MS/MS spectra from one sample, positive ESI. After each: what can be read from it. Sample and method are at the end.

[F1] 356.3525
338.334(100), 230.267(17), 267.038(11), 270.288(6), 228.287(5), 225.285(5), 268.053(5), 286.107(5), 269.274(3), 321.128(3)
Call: Best ion formula, uncertain: C22H46NO2+. RT = 535 s

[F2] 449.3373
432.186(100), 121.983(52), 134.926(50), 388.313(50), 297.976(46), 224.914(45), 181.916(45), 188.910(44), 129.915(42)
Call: Best ion formula, uncertain: C26H45N2O4+. A better scan would help confirm this. Much of the strong signal is not assigned to this ion. RT = 668 s

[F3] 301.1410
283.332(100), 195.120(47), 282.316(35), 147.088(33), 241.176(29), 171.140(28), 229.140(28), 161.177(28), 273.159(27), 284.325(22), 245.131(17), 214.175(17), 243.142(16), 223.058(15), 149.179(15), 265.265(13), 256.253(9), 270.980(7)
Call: Composition C16H22NaO4+; not identified further. Another ion of the same compound would help confirm this. Much of the strong signal is not assigned to this ion. RT = 634 s

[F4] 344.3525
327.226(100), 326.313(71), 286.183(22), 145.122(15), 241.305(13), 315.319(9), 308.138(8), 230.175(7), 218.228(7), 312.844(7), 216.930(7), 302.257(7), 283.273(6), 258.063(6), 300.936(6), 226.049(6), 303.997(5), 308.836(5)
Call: Best ion formula, uncertain: C21H46NO2+. RT = 637 s

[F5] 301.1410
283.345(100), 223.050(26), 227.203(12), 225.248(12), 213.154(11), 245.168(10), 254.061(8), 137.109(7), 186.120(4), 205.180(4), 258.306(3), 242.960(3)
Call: Composition C16H22NaO4+; not identified further. A better scan would help confirm this. Much of the strong signal is not assigned to this ion. RT = 547 s

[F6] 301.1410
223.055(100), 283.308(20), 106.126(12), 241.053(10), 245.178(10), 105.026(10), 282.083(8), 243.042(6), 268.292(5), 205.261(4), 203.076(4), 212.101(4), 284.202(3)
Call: Best ion formula, uncertain: C16H22NaO4+. A better scan would help confirm this. Much of the strong signal is not assigned to this ion. RT = 528 s

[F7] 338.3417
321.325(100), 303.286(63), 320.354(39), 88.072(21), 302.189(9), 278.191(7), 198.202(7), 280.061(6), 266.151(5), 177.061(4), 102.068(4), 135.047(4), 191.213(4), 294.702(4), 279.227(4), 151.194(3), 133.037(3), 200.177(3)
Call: Best ion formula, uncertain: C22H44NO+. The call may need more than this one scan. Much of the strong signal is not assigned to this ion. RT = 579 s

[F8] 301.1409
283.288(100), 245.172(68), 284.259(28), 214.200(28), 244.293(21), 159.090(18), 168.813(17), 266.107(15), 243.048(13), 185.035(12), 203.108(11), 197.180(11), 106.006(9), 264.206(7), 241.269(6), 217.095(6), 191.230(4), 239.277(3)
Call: Best ion formula, uncertain: C16H22NaO4+. Another ion of the same compound would help confirm this. Much of the strong signal is not assigned to this ion. RT = 608 s

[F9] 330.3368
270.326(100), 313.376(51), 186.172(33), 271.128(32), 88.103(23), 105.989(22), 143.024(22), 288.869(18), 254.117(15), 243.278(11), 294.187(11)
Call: Best ion formula, uncertain: C20H44NO2+. Much of the strong signal is not assigned to this ion. RT = 584 s

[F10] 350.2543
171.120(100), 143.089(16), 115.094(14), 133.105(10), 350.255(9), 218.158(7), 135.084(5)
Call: Tentative formulas, best first: C18H40NOS2+ 0.21. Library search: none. RT = 628 s

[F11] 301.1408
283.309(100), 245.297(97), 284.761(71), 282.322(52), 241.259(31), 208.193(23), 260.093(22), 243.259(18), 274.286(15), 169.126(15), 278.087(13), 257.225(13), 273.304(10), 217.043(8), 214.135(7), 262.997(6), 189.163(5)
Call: Composition C16H22NaO4+; not identified further. A better scan would help confirm this. Much of the strong signal is not assigned to this ion. RT = 646 s

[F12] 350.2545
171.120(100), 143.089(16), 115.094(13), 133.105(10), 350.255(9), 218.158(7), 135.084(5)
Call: Tentative formulas, best first: C18H40NOS2+ 0.17. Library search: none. RT = 588 s

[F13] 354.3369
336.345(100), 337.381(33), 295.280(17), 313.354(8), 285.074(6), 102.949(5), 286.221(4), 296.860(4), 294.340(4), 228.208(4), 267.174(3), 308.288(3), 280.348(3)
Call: Best ion formula, uncertain: C22H44NO2+. RT = 529 s

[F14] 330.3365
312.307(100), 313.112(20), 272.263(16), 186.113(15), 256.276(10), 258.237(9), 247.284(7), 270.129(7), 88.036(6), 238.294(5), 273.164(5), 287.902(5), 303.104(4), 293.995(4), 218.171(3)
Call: Best ion formula, uncertain: C20H44NO2+. RT = 688 s

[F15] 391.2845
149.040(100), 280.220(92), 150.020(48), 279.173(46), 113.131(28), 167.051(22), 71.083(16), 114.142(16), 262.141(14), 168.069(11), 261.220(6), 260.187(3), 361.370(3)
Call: Composition C24H39O4+; not identified further. A better scan would help confirm this. Much of the strong signal is not assigned to this ion. RT = 674 s

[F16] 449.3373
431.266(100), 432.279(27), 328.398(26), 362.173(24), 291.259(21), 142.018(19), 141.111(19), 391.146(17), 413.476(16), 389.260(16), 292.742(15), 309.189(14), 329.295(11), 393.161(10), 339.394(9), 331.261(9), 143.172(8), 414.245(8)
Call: Best ion formula, uncertain: C26H45N2O4+. A better scan would help confirm this. Much of the strong signal is not assigned to this ion. RT = 669 s

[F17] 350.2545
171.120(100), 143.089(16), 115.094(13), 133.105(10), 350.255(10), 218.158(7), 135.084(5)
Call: Tentative formulas, best first: C18H40NOS2+ 0.21. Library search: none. RT = 557 s

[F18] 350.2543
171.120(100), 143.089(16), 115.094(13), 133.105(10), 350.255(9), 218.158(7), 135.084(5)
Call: Tentative formulas, best first: C18H40NOS2+ 0.12. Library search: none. RT = 599 s

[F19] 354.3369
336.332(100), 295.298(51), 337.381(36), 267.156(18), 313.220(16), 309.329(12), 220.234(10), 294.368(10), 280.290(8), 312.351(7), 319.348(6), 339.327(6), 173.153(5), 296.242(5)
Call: Best ion formula, uncertain: C22H44NO2+. Much of the strong signal is not assigned to this ion. RT = 539 s

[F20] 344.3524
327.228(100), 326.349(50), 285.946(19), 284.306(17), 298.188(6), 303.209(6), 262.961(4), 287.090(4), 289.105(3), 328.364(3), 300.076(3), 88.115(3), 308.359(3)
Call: Best ion formula, uncertain: C21H46NO2+. A better scan would help confirm this. RT = 624 s

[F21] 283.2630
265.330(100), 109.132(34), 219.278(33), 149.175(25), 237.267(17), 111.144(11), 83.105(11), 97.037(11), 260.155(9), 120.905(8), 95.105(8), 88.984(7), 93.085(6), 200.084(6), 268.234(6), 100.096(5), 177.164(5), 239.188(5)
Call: Best ion formula, uncertain: C18H35O2+. Much of the strong signal is not assigned to this ion. RT = 643 s

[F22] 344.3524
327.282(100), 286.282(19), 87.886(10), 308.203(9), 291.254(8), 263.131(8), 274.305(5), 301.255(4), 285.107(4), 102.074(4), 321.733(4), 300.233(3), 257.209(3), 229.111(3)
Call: Best ion formula, uncertain: C21H46NO2+. RT = 603 s

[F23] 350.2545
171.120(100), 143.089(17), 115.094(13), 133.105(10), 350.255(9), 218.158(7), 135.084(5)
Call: Tentative formulas, best first: C18H40NOS2+ 0.21. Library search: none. RT = 547 s

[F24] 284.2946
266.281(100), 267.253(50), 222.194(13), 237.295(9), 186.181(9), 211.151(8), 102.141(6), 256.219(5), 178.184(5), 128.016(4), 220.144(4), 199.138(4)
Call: Composition C18H38NO+; not identified further. RT = 678 s

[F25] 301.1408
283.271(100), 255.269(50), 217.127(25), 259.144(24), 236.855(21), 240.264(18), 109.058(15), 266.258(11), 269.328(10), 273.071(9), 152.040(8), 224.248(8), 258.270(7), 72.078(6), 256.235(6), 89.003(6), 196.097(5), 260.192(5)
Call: Composition C16H22NaO4+; not identified further. Another ion of the same compound would help confirm this. Much of the strong signal is not assigned to this ion. RT = 567 s

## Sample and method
Organism or sample type: Homo sapiens
MS platform: LTQ Orbitrap Velos
This injection: method: positive ion mode lipidomics, LC-MS/MS; strain: Huh7 cell line; time: 72 h; dose: 5 uM; material: cultured cells (lipid extract)
Dataset: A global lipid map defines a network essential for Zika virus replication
